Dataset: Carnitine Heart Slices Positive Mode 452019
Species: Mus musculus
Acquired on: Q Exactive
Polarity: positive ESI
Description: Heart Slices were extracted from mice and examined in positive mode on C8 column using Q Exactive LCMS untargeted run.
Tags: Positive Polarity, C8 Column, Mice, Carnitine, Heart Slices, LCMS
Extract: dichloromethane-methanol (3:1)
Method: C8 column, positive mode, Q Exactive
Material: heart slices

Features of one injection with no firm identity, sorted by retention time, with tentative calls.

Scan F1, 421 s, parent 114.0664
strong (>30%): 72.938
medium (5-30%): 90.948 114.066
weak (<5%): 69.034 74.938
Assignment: Tentative composition C4H8N3O+. Much of the strong signal is not assigned to this ion.

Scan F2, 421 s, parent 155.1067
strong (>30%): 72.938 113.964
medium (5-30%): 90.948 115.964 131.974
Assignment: C9H15O2+; most likely C9H14O2 as [M+H]+. No structure assigned. Much of the strong signal is not assigned to this ion.

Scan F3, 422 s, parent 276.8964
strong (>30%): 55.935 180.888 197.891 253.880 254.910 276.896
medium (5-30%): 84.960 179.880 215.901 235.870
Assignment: Likely inorganic or metal-containing ion. Confidence 0.80.

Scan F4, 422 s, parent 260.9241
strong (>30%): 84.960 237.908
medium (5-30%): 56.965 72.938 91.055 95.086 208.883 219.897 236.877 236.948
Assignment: Likely inorganic or metal-containing ion. Confidence 0.65.

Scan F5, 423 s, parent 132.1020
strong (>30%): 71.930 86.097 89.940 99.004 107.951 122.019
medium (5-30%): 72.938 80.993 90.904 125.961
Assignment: C6H14NO2+; most likely C6H13NO2 as [M+H]+. No structure assigned. Much of the strong signal is not assigned to this ion.

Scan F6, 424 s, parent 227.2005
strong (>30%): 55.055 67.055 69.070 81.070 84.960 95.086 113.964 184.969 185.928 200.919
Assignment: C14H27O2+; most likely C14H26O2 as [M+H]+. No structure assigned. Confidence 0.94.
Fragment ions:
- 55.055 C4H7+
- 67.055 C5H7+
- 69.070 C5H9+
- 81.070 C6H9+
- 95.086 C7H11+

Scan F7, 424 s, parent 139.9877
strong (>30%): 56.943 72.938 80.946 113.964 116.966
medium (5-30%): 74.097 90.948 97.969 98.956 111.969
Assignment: Likely inorganic or metal-containing ion. Confidence 0.80.

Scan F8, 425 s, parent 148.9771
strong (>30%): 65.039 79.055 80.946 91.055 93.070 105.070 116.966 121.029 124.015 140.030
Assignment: No formula scored well. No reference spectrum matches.

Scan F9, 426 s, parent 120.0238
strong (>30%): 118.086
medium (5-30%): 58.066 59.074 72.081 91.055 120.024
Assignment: No formula scored well. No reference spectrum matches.

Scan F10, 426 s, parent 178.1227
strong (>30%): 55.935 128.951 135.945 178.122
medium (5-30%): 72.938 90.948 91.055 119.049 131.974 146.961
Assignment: Composition C11H16NO+; not identified further. A better scan would help confirm this. Much of the strong signal is not assigned to this ion.

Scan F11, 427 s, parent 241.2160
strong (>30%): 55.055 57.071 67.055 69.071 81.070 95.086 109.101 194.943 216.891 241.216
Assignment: Tentatively the lipid FA 15:1 (C15H28O2, [M+H]+). Confidence 0.58.
Fragment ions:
- 55.055 C4H7+
- 57.071 C4H9+
- 67.055 C5H7+
- 69.071 C5H9+
- 81.070 C6H9+
- 95.086 C7H11+
- 109.101 C8H13+
- 241.216 C15H29O2+ precursor

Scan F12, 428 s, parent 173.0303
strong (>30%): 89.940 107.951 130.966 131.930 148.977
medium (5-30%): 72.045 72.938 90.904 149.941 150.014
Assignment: Likely inorganic or metal-containing ion. Confidence 0.80.

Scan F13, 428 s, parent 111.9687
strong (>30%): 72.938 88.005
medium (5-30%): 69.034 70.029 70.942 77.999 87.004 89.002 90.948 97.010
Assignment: No formula scored well. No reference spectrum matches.

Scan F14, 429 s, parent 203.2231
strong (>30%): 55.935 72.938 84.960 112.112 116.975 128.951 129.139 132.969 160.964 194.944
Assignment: Composition C10H27N4+; not identified further. Much of the strong signal is not assigned to this ion.

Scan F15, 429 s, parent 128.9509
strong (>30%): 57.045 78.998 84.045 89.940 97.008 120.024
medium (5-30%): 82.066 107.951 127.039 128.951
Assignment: No formula scored well. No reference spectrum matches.

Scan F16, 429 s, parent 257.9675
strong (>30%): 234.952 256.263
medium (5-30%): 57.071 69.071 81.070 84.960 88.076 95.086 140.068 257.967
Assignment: Low-mass fragments fit 57.071 C4H9+. No formula scored well. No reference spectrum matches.

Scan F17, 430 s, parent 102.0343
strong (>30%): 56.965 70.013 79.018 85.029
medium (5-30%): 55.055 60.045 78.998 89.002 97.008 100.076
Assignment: No formula scored well. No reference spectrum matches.

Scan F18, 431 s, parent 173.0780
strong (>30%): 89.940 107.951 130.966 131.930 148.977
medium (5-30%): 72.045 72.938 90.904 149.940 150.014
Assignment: Tentative composition C6H14NaO4+. This spectrum alone may not be enough to confirm it. Much of the strong signal is not assigned to this ion.

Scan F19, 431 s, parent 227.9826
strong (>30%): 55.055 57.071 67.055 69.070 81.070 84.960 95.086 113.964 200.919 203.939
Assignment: Reads as iron adduct ion (FeC6H8N2O4+). A better scan would help confirm this. Confidence 0.80.

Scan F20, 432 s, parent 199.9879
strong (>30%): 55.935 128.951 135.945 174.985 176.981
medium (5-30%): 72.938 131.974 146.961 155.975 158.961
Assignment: Likely inorganic or metal-containing ion. Confidence 0.80.

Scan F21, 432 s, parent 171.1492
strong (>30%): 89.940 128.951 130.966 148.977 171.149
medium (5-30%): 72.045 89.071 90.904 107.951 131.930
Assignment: Tentative composition C9H19N2O+. This spectrum alone may not be enough to confirm it. Much of the strong signal is not assigned to this ion.

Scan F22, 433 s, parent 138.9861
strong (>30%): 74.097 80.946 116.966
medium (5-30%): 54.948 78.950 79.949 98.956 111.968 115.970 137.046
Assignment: Likely inorganic or metal-containing ion. Confidence 0.80.

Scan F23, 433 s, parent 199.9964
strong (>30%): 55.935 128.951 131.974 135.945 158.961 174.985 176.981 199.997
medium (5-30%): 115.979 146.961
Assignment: Likely inorganic or metal-containing ion. Confidence 0.80.

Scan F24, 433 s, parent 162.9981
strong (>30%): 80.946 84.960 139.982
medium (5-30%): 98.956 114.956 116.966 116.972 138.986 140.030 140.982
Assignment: Likely inorganic or metal-containing ion. Confidence 0.80.

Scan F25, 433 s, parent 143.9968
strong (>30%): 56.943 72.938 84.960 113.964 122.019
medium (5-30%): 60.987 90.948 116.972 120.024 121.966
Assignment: Likely inorganic or metal-containing ion. Confidence 0.80.

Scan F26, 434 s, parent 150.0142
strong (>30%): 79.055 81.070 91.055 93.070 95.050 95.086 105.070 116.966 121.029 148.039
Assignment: No formula scored well. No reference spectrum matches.

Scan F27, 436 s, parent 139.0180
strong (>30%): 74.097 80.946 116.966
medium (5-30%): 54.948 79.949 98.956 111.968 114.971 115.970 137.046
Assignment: Likely inorganic or metal-containing ion. Confidence 0.80.

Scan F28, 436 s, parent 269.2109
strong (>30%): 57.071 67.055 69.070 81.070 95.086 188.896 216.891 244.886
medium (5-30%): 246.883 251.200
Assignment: Composition C16H29O3+; not identified further. Confidence 0.97.
Fragment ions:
- 57.071 C4H9+
- 67.055 C5H7+
- 69.070 C5H9+
- 81.070 C6H9+
- 95.086 C7H11+
- 251.200 C16H27O2+

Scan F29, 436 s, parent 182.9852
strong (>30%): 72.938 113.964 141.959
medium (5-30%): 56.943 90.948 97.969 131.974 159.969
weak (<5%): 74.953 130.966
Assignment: Likely inorganic or metal-containing ion. Confidence 0.80.

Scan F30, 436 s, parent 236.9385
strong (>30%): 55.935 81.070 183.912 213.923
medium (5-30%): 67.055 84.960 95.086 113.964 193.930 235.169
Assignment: Likely inorganic or metal-containing ion. A better scan would help confirm this. Confidence 0.78.
